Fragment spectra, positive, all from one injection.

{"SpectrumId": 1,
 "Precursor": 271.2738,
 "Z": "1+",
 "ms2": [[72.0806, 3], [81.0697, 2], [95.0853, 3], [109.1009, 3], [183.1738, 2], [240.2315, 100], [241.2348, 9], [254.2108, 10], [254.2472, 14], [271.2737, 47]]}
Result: Tentatively N-[3-(methylamino)propyl]dodecanamide, CCCCCCCCCCCC(=O)NCCCNC or a related isomer (C16H34N2O, [M+H]+). Observed at 313 s.
Structure candidates for C16H34N2O [M+H]+, most likely first: 0.65 N-[3-(methylamino)propyl]dodecanamide, CCCCCCCCCCCC(=O)NCCCNC; 0.35 none of these
Annotated peaks: 240.2315 C15H30NO+ (loss of CH5N); 254.2472 C16H32NO+ (loss of NH3); 271.2737 precursor

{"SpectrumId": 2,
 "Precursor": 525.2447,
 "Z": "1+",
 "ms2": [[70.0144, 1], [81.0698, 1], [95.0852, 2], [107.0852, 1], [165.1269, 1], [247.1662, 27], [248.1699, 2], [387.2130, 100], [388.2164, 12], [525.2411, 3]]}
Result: Best ion formula, uncertain: C28H38NaO8+. Observed at 314 s.
Annotated peaks: 247.1662 C14H24NaO2+; 387.2130 C21H32NaO5+ (loss of C7H6O3); 525.2411 precursor

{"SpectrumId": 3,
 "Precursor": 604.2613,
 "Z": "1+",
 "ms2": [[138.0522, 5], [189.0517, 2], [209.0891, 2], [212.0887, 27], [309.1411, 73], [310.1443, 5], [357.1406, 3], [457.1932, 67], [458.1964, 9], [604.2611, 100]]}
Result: Likely formula C31H39N3O8 ([M+Na]+, ion C31H39N3NaO8+). Observed at 314 s.
Annotated peaks: 138.0522 C5H9NNaO2+; 212.0887 C8H15NNaO4+; 309.1411 C13H22N2NaO5+; 357.1406 C17H22N2NaO5+; 457.1932 C22H30N2NaO7+ (loss of C9H9NO); 604.2611 precursor

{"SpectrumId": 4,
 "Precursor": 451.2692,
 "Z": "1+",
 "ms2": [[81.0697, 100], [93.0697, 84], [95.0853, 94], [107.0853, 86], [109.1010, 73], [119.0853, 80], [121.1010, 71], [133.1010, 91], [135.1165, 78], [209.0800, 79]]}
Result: Likely formula C25H38O7 ([M+H]+, ion C25H39O7+). Observed at 314 s.
Annotated peaks: 81.0697 C6H9+; 93.0697 C7H9+; 95.0853 C7H11+; 107.0853 C8H11+; 109.1010 C8H13+; 119.0853 C9H11+; 135.1165 C10H15+; 209.0800 C11H13O4+

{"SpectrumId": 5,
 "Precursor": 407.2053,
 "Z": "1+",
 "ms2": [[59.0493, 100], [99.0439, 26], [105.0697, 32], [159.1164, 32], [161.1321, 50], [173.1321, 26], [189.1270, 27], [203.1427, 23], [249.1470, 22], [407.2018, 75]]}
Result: Ranked ion formulas (unconfirmed): C22H31O7+ 0.83. If right, neutral C22H30O7, [M+H]+. If C22H31O7+: main product ions: 249.1470 C15H21O3+, 203.1427 C14H19O+, 189.1270 C13H17O+, 173.1321 C13H17+, 161.1321 C12H17+, 159.1164 C12H15+, 105.0697 C8H9+, 99.0439 C5H7O2+, 59.0493 C3H7O+. Observed at 315 s.

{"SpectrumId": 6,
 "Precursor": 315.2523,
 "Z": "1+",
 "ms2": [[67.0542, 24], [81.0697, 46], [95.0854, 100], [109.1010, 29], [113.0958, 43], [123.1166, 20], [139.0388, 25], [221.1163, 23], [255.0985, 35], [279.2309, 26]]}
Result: Likely formula C18H34O4 ([M+H]+, ion C18H35O4+). Class: Fatty Acyls. Observed at 317 s.
Annotated peaks: 67.0542 C5H7+; 81.0697 C6H9+; 95.0854 C7H11+; 109.1010 C8H13+; 113.0958 C7H13O+; 123.1166 C9H15+ (loss of C9H20O4); 279.2309 C18H31O2+ (loss of 2 H2O)

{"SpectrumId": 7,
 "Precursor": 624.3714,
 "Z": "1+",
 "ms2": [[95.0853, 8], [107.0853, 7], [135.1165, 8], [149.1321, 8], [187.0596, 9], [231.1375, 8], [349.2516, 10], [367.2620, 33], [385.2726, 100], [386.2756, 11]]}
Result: Fragments with one fitting formula: 149.1321 C11H17+, 135.1165 C10H15+, 107.0853 C8H11+, 95.0853 C7H11+. Observed at 317 s.

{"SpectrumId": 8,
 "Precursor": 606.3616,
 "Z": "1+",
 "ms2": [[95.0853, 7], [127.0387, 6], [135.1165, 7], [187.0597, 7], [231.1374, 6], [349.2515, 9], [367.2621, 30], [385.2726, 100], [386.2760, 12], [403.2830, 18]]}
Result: Best ion formula, uncertain: C33H52NO9+. Observed at 317 s.
Annotated peaks: 95.0853 C7H11+; 127.0387 C6H7O3+; 135.1165 C10H15+; 187.0597 C8H11O5+; 231.1374 C15H19O2+; 349.2515 C25H33O+; 367.2621 C25H35O2+; 385.2726 C25H37O3+; 403.2830 C25H39O4+

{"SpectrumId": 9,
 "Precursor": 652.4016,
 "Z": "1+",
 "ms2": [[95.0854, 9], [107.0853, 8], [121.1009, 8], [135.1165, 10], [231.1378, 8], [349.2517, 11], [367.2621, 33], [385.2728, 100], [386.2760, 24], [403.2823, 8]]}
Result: Fragments with one fitting formula: 135.1165 C10H15+, 107.0853 C8H11+, 95.0854 C7H11+. Observed at 318 s.

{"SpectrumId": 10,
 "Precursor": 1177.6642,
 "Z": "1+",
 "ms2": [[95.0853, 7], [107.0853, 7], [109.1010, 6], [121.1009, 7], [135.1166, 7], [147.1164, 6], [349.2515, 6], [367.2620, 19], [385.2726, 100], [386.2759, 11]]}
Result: Fragments with one fitting formula: 147.1164 C11H15+, 135.1166 C10H15+, 109.1010 C8H13+, 107.0853 C8H11+, 95.0853 C7H11+. Observed at 319 s.

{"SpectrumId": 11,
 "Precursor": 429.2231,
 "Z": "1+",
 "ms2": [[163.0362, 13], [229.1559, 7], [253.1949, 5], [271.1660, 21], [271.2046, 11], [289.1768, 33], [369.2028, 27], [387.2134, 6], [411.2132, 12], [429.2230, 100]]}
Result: Best ion formula, uncertain: C23H34NaO6+. Observed at 319 s.
Annotated peaks: 163.0362 C7H8NaO3+; 229.1559 C14H22NaO+; 253.1949 C19H25+ (loss of C4H9NaO6); 271.1660 C16H24NaO2+ (loss of C7H10O4); 271.2046 C19H27O+ (loss of C4H7NaO5); 289.1768 C16H26NaO3+ (loss of C7H8O3); 369.2028 C21H30NaO4+ (loss of C2H4O2); 387.2134 C21H32NaO5+ (loss of C2H2O); 411.2132 C23H32NaO5+ (loss of H2O); 429.2230 precursor

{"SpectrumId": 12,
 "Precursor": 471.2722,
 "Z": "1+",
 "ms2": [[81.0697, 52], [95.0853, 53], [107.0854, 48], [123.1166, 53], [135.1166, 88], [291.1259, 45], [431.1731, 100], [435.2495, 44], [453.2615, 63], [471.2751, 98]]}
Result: Best ion formula, uncertain: C28H39O6+. Observed at 319 s.
Annotated peaks: 81.0697 C6H9+; 95.0853 C7H11+; 107.0854 C8H11+; 123.1166 C9H15+; 135.1166 C10H15+; 453.2615 C28H37O5+ (loss of H2O); 471.2751 precursor

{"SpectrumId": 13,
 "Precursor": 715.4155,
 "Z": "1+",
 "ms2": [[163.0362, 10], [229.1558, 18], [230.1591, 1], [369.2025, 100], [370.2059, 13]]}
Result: Best ion formula, uncertain: C42H60NaO8+. Observed at 320 s.
Annotated peaks: 163.0362 C7H8NaO3+; 229.1558 C14H22NaO+; 369.2025 C21H30NaO4+

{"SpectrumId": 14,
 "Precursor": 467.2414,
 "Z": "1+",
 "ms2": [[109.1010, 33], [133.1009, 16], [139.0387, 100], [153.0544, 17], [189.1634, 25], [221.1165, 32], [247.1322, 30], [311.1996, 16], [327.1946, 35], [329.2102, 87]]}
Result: Best ion formula, uncertain: C28H35O6+. Observed at 324 s.
Annotated peaks: 109.1010 C8H13+; 139.0387 C7H7O3+; 153.0544 C8H9O3+; 189.1634 C14H21+; 221.1165 C13H17O3+; 247.1322 C15H19O3+; 311.1996 C21H27O2+ (loss of C7H8O4); 327.1946 C21H27O3+ (loss of C7H8O3); 329.2102 C21H29O3+ (loss of C7H6O3)

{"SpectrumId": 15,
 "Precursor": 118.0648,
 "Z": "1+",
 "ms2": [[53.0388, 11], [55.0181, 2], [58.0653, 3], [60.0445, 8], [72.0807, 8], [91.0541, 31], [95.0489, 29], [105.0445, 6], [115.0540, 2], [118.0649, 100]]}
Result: The ion is C8H8N+. Observed at 324 s.

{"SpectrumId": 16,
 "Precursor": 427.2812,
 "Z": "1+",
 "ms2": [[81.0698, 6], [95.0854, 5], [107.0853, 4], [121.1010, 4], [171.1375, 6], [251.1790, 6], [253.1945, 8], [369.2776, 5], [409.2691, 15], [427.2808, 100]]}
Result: Fragments with one fitting formula: 171.1375 C10H19O2+, 107.0853 C8H11+, 95.0854 C7H11+, 81.0698 C6H9+. Ranked ion formulas (unconfirmed): C25H40NaO4+ 0.17. Observed at 326 s.

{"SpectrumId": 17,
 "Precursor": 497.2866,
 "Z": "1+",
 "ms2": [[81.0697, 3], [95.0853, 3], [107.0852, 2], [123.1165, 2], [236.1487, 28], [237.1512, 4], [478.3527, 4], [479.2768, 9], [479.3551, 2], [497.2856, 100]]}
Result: Precursor loses H2O to 479.2768. Fragments with one fitting formula: 123.1165 C9H15+, 107.0852 C8H11+, 95.0853 C7H11+, 81.0697 C6H9+. Observed at 326 s.

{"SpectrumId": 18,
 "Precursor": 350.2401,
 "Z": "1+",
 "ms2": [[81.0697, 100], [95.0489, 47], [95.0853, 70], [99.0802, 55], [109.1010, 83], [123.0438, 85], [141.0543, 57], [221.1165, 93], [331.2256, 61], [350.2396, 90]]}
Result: Fragments with one fitting formula: 141.0543 C7H9O3+, 123.0438 C7H7O2+, 109.1010 C8H13+, 99.0802 C6H11O+, 95.0853 C7H11+, 95.0489 C6H7O+, 81.0697 C6H9+. Observed at 327 s.

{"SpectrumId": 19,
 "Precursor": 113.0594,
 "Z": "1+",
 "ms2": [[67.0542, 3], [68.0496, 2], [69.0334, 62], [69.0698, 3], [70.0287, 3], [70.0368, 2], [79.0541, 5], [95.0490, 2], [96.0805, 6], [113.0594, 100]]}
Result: Tentatively (Hydroxyethyl)methacrylate, C=C(C)C(=O)OCCO (C6H10O3, [M+H-H2O]+). Observed at 328 s.
Structure candidates for C6H10O3 [M+H-H2O]+, most likely first: 0.67 (Hydroxyethyl)methacrylate, C=C(C)C(=O)OCCO; 0.33 none of these
Annotated peaks: 67.0542 C5H7+ (loss of CH2O2); 69.0334 C4H5O+ (loss of C2H4O); 69.0698 C5H9+ (loss of CO2); 113.0594 precursor

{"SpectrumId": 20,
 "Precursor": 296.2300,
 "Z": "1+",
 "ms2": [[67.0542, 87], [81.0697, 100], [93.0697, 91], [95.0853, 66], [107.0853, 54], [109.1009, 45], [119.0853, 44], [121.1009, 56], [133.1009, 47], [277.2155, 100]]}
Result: Tentatively the lipid FA 18:3;O (C18H30O3, [M+H]+). What was isolated is the M+1 isotope of that ion. Observed at 329 s.

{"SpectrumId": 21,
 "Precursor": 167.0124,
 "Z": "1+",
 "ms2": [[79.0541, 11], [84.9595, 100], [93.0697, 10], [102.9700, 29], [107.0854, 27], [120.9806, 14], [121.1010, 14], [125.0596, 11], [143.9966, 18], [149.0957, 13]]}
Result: Likely calcium adduct ion: CaC5H7N2O2+. Observed at 329 s.

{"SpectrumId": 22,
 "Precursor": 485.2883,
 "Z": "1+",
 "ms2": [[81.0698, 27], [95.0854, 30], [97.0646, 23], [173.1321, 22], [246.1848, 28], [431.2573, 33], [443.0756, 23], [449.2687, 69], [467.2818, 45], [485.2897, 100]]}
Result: Best ion formula, uncertain: C29H41O6+. Observed at 329 s.
Annotated peaks: 81.0698 C6H9+; 95.0854 C7H11+; 97.0646 C6H9O+; 173.1321 C13H17+; 431.2573 C29H35O3+ (loss of 3 H2O); 449.2687 C29H37O4+ (loss of 2 H2O); 485.2897 precursor

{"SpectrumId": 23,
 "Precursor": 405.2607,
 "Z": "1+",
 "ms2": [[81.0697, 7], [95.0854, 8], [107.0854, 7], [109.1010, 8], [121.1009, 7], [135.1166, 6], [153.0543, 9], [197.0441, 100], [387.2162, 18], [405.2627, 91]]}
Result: Best ion formula, uncertain: C24H37O5+. This scan alone may not settle the call. Observed at 329 s.
Annotated peaks: 81.0697 C6H9+; 95.0854 C7H11+; 107.0854 C8H11+; 109.1010 C8H13+; 135.1166 C10H15+; 153.0543 C8H9O3+; 197.0441 C9H9O5+; 405.2627 precursor

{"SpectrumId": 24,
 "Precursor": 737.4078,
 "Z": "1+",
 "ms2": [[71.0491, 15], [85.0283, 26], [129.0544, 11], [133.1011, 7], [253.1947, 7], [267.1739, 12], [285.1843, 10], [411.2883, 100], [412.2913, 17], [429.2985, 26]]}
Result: Best ion formula, uncertain: C39H61O13+. Class: Steroids and steroid derivatives. This scan alone may not settle the call. Observed at 330 s.
Annotated peaks: 71.0491 C4H7O+; 85.0283 C4H5O2+; 129.0544 C6H9O3+; 253.1947 C19H25+; 267.1739 C19H23O+; 285.1843 C19H25O2+; 411.2883 C27H39O3+; 429.2985 C27H41O4+

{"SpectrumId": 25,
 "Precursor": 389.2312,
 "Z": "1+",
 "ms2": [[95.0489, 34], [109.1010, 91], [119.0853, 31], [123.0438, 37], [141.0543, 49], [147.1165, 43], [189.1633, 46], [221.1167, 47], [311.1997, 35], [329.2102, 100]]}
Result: Likely formula C23H32O5 ([M+H]+, ion C23H33O5+). Class: Prenol lipids. Observed at 330 s.
Structure candidates for C23H32O5 [M+H]+, most likely first: 0.11 Tricycloalternarene b, CC(=O)OCC(C)=CCCC(C)C1=CCC2(C)OC3=C(CC12)C(=O)C(O)CC3; 0.04 CC(=O)OC(C)(C)C=CCC(C)C1=CCC2(C)OC3=C(CC12)C(=O)C(O)CC3 (in silico); 0.04 CC(=O)OCC(C)=CCCC(C)C1=CCC2(C)OC3=C(CC12)C(=O)CCC3O (in silico); 0.81 none of these
Annotated peaks: 95.0489 C6H7O+; 109.1010 C8H13+; 119.0853 C9H11+; 123.0438 C7H7O2+; 141.0543 C7H9O3+; 147.1165 C11H15+; 189.1633 C14H21+; 221.1167 C13H17O3+ (loss of C10H16O2); 311.1997 C21H27O2+ (loss of C2H6O3); 329.2102 C21H29O3+ (loss of C2H4O2)

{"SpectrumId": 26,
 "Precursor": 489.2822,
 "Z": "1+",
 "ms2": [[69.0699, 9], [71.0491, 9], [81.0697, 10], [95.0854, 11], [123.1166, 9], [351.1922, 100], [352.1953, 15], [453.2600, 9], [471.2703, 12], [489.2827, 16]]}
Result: Best ion formula, uncertain: C28H41O7+. Another ion of the same compound would help confirm this. Some main peaks are unassigned, so the spectrum may be mixed. Observed at 330 s.

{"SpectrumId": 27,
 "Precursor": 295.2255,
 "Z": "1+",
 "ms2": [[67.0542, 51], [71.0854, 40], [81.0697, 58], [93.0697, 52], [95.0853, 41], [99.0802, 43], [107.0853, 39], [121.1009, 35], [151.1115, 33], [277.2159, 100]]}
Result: Tentatively the lipid FA 18:3;O (C18H30O3, [M+H]+). Observed at 333 s.
Annotated peaks: 67.0542 C5H7+; 71.0854 C5H11+; 81.0697 C6H9+; 93.0697 C7H9+; 95.0853 C7H11+; 99.0802 C6H11O+ (loss of C12H20O2); 107.0853 C8H11+ (loss of C10H20O3); 151.1115 C10H15O+ (loss of C8H16O2); 277.2159 C18H29O2+ (loss of H2O)

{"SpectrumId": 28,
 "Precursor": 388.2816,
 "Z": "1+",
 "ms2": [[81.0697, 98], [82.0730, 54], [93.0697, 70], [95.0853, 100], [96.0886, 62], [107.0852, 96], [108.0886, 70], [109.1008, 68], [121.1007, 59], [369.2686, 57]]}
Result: Fragments with one fitting formula: 109.1008 C8H13+, 107.0852 C8H11+, 95.0853 C7H11+, 93.0697 C7H9+, 81.0697 C6H9+. Observed at 333 s.

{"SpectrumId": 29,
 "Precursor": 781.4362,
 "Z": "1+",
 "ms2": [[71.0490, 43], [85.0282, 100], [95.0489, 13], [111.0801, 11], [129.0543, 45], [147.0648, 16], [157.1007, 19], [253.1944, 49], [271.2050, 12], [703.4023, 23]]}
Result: Likely formula C41H64O14 ([M+H]+, ion C41H65O14+). Class: Steroids and steroid derivatives. Observed at 334 s.
Annotated peaks: 71.0490 C4H7O+; 85.0282 C4H5O2+; 95.0489 C6H7O+; 111.0801 C7H11O+; 129.0543 C6H9O3+; 147.0648 C6H11O4+; 157.1007 C12H13+; 253.1944 C19H25+; 271.2050 C19H27O+; 703.4023 C39H59O11+ (loss of C2H6O3)

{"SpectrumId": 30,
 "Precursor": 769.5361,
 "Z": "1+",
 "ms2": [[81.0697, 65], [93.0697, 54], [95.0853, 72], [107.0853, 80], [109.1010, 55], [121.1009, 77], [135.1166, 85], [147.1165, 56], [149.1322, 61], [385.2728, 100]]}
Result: Possibly a dimer of the ion at 385.2728. Fragments with one fitting formula: 149.1322 C11H17+, 147.1165 C11H15+, 135.1166 C10H15+, 109.1010 C8H13+, 107.0853 C8H11+, 95.0853 C7H11+, 93.0697 C7H9+, 81.0697 C6H9+. Observed at 334 s.

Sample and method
Species: Alternaria
Mass spectrometer: Q Exactive
Method: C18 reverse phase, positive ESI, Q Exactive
Material: fungal culture extract
Time: 3 weeks
Extract: ethyl acetate
Data set: Chemical and Genetic Fungal Diversity
